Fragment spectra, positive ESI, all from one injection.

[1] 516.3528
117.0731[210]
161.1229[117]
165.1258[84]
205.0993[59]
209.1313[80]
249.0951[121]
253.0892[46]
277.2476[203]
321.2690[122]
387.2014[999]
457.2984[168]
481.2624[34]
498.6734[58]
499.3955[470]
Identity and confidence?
Ion formula C27H50NO8+; adduct and structure open. A better scan would help confirm this. Retention 6.4 min.

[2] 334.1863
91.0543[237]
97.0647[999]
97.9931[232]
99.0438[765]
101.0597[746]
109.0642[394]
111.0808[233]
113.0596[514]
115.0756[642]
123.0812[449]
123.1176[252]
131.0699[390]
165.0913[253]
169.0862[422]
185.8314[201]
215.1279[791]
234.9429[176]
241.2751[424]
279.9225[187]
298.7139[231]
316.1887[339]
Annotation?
Ion C15H28NO7+, likely [M+NH4]+ of C15H24O7; structure open. A better scan would help confirm this. Estimated probability 0.75. Retention 6.5 min.
Assigned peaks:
- 91.0543 C7H7+
- 97.0647 C6H9O+
- 99.0438 C5H7O2+
- 101.0597 C5H9O2+
- 109.0642 C7H9O+
- 111.0808 C7H11O+
- 113.0596 C6H9O2+
- 115.0756 C6H11O2+
- 123.0812 C8H11O+
- 123.1176 C9H15+
- 131.0699 C6H11O3+
- 165.0913 C10H13O2+
- 169.0862 C9H13O3+
- 215.1279 C11H19O4+

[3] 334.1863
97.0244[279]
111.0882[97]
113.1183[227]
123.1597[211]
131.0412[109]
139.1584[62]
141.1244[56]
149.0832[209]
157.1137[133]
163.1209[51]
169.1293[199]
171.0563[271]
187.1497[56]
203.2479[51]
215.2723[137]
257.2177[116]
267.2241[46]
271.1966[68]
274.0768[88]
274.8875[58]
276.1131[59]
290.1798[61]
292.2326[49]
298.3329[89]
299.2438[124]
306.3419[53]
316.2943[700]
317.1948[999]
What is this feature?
Ion formula C15H28NO7+; adduct and structure open. A better scan would help confirm this. Retention 6.5 min.

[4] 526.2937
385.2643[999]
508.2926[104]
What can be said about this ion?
Tentative composition C27H45NO7P+. Estimated probability 0.68. Retention 6.6 min.

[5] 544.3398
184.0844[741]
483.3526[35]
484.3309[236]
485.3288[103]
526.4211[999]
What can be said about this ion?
Ion formula C28H51NO7P+; adduct and structure open. A better scan would help confirm this. Retention 6.7 min.

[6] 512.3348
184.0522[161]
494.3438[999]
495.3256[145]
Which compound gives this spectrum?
Ion formula C24H51NO8P+; adduct and structure open. A better scan would help confirm this. Much of the strong signal is not assigned to this ion. Retention 6.7 min.

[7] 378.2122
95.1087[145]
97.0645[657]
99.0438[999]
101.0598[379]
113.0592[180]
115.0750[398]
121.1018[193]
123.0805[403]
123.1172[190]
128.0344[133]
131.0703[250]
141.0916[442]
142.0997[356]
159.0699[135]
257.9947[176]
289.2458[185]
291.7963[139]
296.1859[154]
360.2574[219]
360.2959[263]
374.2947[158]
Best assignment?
Tentative composition C17H32NO8+. The call may need more than this one scan. Estimated probability 0.52. Retention 6.7 min.
Assigned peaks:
- 97.0645 C6H9O+
- 99.0438 C5H7O2+
- 101.0598 C5H9O2+
- 113.0592 C6H9O2+
- 115.0750 C6H11O2+
- 121.1018 C9H13+
- 123.0805 C8H11O+
- 123.1172 C9H15+
- 131.0703 C6H11O3+
- 141.0916 C8H13O2+
- 296.1859 C16H26NO4+ (CH6O4 lost)

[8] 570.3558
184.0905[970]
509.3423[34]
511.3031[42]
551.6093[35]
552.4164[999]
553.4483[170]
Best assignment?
Tentative composition C30H53NO7P+. A better scan would help confirm this. Much of the strong signal is not assigned to this ion. Retention 6.8 min.

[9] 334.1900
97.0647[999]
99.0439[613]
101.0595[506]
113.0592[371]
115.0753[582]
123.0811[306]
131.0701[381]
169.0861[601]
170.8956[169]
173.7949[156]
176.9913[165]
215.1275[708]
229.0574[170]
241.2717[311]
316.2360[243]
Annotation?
Fragments with one fitting formula: 131.0701 C6H11O3+, 123.0811 C8H11O+, 115.0753 C6H11O2+, 101.0595 C5H9O2+, 99.0439 C5H7O2+, 97.0647 C6H9O+. Retention 6.8 min.

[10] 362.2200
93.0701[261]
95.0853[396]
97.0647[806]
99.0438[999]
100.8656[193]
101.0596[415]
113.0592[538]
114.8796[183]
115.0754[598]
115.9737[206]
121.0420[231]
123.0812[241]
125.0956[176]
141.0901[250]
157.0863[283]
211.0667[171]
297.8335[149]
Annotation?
Fragments with one fitting formula: 157.0863 C8H13O3+, 123.0812 C8H11O+, 115.0754 C6H11O2+, 101.0596 C5H9O2+, 99.0438 C5H7O2+, 97.0647 C6H9O+, 95.0853 C7H11+, 93.0701 C7H9+. Retention 6.8 min.

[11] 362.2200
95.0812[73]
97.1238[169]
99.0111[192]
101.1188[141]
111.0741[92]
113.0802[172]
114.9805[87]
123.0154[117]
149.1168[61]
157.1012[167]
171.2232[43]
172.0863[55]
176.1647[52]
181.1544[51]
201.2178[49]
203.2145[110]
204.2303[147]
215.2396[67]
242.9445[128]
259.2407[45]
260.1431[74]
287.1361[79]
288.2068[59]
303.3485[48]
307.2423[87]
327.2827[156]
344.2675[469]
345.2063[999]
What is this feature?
Fragments with one fitting formula: 172.0863 C10H10N3+, 157.1012 C12H13+, 149.1168 C7H17O3+. Retention 6.8 min.

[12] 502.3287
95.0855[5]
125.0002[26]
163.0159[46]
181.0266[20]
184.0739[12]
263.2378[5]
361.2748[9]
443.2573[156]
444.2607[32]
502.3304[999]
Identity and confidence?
Tentative composition C26H49NO6P+. Estimated probability 0.88. Retention 6.9 min.
Assigned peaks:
- 125.0002 C2H6O4P+
- 163.0159 C5H8O4P+
- 181.0266 C5H10O5P+
- 184.0739 C5H15NO4P+
- 361.2748 C23H37O3+
- 443.2573 C23H40O6P+ (C3H9N lost)
- 502.3304 precursor

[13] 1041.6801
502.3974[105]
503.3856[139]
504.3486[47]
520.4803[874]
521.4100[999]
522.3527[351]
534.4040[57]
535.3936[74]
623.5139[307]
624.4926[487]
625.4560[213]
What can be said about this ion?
Tentative composition C52H101N2O14P2+. What was isolated is the M+2 isotope of that ion. Retention 6.9 min.

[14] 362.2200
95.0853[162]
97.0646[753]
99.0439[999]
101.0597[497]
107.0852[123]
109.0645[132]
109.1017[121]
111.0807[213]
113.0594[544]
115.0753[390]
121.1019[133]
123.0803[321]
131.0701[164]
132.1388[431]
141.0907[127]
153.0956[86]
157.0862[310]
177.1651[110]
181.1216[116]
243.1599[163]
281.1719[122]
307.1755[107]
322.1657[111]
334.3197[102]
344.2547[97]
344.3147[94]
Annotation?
Fragments with one fitting formula: 157.0862 C8H13O3+, 132.1388 C7H18NO+, 131.0701 C6H11O3+, 123.0803 C8H11O+, 121.1019 C9H13+, 115.0753 C6H11O2+, 111.0807 C7H11O+, 109.1017 C8H13+, 107.0852 C8H11+, 101.0597 C5H9O2+, 99.0439 C5H7O2+, 97.0646 C6H9O+, 95.0853 C7H11+. Retention 7.0 min.

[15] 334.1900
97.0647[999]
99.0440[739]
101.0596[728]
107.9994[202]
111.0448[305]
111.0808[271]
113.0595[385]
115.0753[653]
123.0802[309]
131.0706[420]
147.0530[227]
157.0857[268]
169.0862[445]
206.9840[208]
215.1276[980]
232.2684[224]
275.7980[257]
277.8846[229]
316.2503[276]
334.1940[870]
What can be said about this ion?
Fragments with one fitting formula: 157.0857 C8H13O3+, 131.0706 C6H11O3+, 115.0753 C6H11O2+, 113.0595 C6H9O2+, 111.0808 C7H11O+, 101.0596 C5H9O2+, 99.0440 C5H7O2+, 97.0647 C6H9O+. Retention 7.0 min.

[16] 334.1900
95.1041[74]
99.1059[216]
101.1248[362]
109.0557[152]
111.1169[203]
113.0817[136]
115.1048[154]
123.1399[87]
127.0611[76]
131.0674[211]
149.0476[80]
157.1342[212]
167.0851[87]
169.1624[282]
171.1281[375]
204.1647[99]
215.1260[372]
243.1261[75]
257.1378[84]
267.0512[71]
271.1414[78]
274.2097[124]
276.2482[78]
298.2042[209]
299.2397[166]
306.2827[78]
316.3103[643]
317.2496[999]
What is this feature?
Fragments with one fitting formula: 157.1342 C8H17N2O+, 113.0817 C4H9N4+, 111.1169 C8H15+. Retention 7.0 min.

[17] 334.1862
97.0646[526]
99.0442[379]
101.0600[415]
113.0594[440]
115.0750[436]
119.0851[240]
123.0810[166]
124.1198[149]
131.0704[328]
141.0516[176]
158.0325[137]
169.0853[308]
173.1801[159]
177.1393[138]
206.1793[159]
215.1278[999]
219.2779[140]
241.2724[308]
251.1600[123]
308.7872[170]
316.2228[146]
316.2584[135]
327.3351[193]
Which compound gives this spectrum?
Ion C15H28NO7+, likely [M+NH4]+ of C15H24O7; structure open. A better scan would help confirm this. Estimated probability 0.75. Retention 7.1 min.
Assigned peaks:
- 97.0646 C6H9O+
- 99.0442 C5H7O2+
- 101.0600 C5H9O2+
- 113.0594 C6H9O2+
- 115.0750 C6H11O2+
- 119.0851 C9H11+
- 123.0810 C8H11O+
- 131.0704 C6H11O3+
- 169.0853 C9H13O3+
- 215.1278 C11H19O4+

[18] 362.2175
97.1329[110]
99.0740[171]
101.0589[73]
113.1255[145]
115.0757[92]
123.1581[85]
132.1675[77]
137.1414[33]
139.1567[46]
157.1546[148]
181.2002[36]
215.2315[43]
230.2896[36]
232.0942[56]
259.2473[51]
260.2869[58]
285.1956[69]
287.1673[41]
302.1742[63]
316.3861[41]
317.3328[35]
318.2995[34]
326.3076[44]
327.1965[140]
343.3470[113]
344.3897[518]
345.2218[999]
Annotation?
Ion formula C17H32NO7+; adduct and structure open. A better scan would help confirm this. Retention 7.2 min.

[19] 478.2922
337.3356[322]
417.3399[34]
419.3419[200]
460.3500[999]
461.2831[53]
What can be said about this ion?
Ion formula C23H45NO7P+; adduct and structure open. A better scan would help confirm this. Retention 7.2 min.

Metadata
Organism: Homo sapiens
Acquired on: LTQ Velos ETD
Preparation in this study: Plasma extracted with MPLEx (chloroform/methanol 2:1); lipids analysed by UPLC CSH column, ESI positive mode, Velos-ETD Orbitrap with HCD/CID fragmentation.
Material: blood plasma
Method: LC-MS/MS lipidomics, positive mode
Dataset: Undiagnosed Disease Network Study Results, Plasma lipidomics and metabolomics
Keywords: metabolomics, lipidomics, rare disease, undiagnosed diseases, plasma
